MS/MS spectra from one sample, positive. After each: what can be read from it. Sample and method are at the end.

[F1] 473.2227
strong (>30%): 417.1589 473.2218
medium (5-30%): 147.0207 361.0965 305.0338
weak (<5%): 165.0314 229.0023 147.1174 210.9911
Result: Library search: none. Candidate ion formulas, none certain: C23H39O6P2+ (score 0.16, explains 97%). Losses from the precursor: C4H8 to 417.1589. It comes off at 4.5 min.

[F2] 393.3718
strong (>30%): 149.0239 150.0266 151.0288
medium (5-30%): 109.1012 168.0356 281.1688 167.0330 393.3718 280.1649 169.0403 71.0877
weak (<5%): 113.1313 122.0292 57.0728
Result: Ion formula probably C26H49O2+. This ion alone may not settle the call. Some main peaks are unassigned, so the spectrum may be mixed. It comes off at 4.5 min.

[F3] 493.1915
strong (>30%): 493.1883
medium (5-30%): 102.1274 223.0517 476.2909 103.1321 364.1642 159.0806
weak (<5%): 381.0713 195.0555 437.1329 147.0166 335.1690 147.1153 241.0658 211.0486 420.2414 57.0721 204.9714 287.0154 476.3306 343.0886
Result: Ion formula probably C25H35O6P2+. This scan alone may not settle the call. It comes off at 4.6 min.

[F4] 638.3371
strong (>30%): 621.3102 [C33H51O7P2+ (NH3 lost)]
medium (5-30%): 509.1862 [C25H35O7P2+] 638.3375 [C33H54NO7P2+ (precursor)] 565.2480 [C29H43O7P2+ (C4H11N lost)] 453.1242 [C21H27O7P2+]
weak (<5%): 335.1775 [C19H28O3P+] 279.1142
Result: Ion formula probably C33H54NO7P2+. Confidence 0.59. It comes off at 4.6 min.
Possible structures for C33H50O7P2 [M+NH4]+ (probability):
CC(C)(C)c1ccc(OP2OCC3(CO2)COP(=O)(Oc2ccc(C(C)(C)C)cc2C(C)(C)C)OC3)c(C(C)(C)C)c1: 0.39
none of these: 0.61

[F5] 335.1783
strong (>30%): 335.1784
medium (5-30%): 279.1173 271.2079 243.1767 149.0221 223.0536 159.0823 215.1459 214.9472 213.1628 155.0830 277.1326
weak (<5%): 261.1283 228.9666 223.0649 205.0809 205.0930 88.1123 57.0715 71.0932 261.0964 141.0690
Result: Ion formula probably C19H28O3P+. May be an in-source fragment. It comes off at 4.6 min.

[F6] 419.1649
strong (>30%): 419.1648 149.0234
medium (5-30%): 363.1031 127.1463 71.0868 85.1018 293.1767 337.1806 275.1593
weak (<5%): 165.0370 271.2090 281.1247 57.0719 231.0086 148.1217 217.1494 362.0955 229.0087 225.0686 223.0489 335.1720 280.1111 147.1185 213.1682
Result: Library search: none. Formula: undetermined. Losses from the precursor: C4H8 to 363.1031. Fragments with one fitting formula: 85.1018 C6H13+. It comes off at 4.6 min.

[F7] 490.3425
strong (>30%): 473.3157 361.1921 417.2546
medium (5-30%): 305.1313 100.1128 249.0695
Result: Ion formula probably C29H49NO3P+. It comes off at 4.6 min.

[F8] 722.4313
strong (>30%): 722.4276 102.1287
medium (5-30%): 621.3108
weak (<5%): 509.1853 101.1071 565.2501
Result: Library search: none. Formula: undetermined. Fragments with one fitting formula: 102.1287 C6H16N+, 101.1071 C5H13N2+. It comes off at 4.6 min.

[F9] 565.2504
strong (>30%): 565.2474 [C29H43O7P2+ (precursor)] 509.1844 [C25H35O7P2+ (C4H8 lost)]
medium (5-30%): 453.1214 [C21H27O7P2+] 223.0514 [C11H12O3P+] 279.1140 335.1770
weak (<5%): 271.2059 [C19H27O+] 397.0589 [C17H19O7P2+] 215.1431 [C15H19O+]
Result: Ion formula probably C29H43O7P2+. Confidence 0.58. It comes off at 4.6 min.

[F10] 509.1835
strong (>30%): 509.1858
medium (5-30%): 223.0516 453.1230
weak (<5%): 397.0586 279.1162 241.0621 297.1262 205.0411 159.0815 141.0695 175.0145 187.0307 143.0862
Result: Likely metal adduct ion. Confidence 0.66. It comes off at 4.7 min.

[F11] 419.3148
strong (>30%): 419.3157 [C26H43O4+ (precursor)] 149.0231 [C8H5O3+]
medium (5-30%): 275.1649 [C17H23O3+] 71.0874 127.1483 [C9H19+] 85.1021 [C6H13+] 293.1765 [C17H25O4+] 57.0724
Result: [M+H]+ of C26H42O4; probably Diisononyl phthalate, CC(C)CCCCCCOC(=O)c1ccccc1C(=O)OCCCCCCC(C)C or a near isomer. Class: Benzene and substituted derivatives. Confidence 0.76. It comes off at 4.9 min.
Possible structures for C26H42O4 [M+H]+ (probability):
Diisononyl phthalate, CC(C)CCCCCCOC(=O)c1ccccc1C(=O)OCCCCCCC(C)C: 0.76
Bis(3,5,5-trimethylhexyl) phthalate, CC(CCOC(=O)c1ccccc1C(=O)OCCC(C)CC(C)(C)C)CC(C)(C)C: 0.08
none of these: 0.16

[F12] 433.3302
strong (>30%): 433.3298 [C27H45O4+ (precursor)] 149.0232 [C8H5O3+]
medium (5-30%): 416.2537 275.1650 [C17H23O3+] 155.0698 [C8H11O3+] 71.0870 85.1037 127.1490 [C9H19+] 293.1735 [C17H25O4+] 289.1835 416.2185 307.1919 [C18H27O4+] 57.0734 88.1106
weak (<5%): 167.0393 265.2478 141.1609 119.0815 84.0913
Result: The ion is C27H45O4+. This scan alone may not settle the call. Confidence 0.92. It comes off at 4.9 min.

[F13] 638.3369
strong (>30%): 621.3107 [C33H51O7P2+ (NH3 lost)]
medium (5-30%): 509.1863 [C25H35O7P2+] 565.2485 [C29H43O7P2+ (C4H11N lost)] 638.3376 [C33H54NO7P2+ (precursor)] 453.1226 [C21H27O7P2+]
weak (<5%): 335.1781
Result: Ion formula probably C33H54NO7P2+. Confidence 0.59. It comes off at 4.9 min.
Possible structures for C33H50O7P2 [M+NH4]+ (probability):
CC(C)(C)c1ccc(OP2OCC3(CO2)COP(=O)(Oc2ccc(C(C)(C)C)cc2C(C)(C)C)OC3)c(C(C)(C)C)c1: 0.39
none of these: 0.61

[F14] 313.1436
strong (>30%): 149.0240 [C8H5O3+] 91.0541 [C7H7+]
medium (5-30%): 313.1440 [C19H21O4+ (precursor)] 205.0868 [C12H13O3+] 239.0701 [C15H11O3+ (C4H10O lost)] 121.0260
weak (<5%): 253.0430 141.0967 123.0820
Result: [M+H]+ of C19H20O4; probably Benzyl butyl phthalate, CCCCOC(=O)c1ccccc1C(=O)OCc1ccccc1 or a near isomer. Class: Benzene and substituted derivatives. Confidence 0.81. It comes off at 4.9 min.
Possible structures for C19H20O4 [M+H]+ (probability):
Benzyl butyl phthalate, CCCCOC(=O)c1ccccc1C(=O)OCc1ccccc1: 0.45
none of these: 0.55

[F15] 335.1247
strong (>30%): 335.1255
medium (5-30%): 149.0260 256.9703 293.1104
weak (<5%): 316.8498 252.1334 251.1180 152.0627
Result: The ion is C19H20NaO4+. This ion alone may not settle the call. It comes off at 4.9 min.

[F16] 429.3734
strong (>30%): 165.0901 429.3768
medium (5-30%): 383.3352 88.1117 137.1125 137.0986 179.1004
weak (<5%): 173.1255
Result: The ion is C29H49O2+. This scan alone may not settle the call. It comes off at 4.9 min.

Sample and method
Organism or sample type: Homo sapiens
Sample: treatment: peak exercise; clinical group: scleroderma, low risk of PAH; material: plasma; method: reversed-phase LC-MS, positive mode, QTOF
Project: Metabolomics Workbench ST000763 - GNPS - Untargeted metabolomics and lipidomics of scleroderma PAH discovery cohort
